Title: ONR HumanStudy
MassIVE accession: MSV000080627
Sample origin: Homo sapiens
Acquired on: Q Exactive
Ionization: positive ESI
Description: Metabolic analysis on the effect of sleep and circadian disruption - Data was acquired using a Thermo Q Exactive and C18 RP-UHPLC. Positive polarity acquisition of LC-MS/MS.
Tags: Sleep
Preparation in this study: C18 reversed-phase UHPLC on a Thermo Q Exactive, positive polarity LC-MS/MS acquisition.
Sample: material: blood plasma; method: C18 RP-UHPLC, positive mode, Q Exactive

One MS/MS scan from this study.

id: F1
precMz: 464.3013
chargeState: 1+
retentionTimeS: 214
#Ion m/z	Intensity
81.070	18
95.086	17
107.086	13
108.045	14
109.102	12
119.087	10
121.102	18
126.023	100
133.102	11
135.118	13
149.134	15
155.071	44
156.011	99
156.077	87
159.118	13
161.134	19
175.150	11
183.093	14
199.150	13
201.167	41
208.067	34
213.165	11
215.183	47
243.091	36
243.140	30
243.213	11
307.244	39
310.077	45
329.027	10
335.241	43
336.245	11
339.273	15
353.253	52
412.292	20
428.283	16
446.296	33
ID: Likely formula C26H41NO6 ([M+H]+, ion C26H42NO6+).
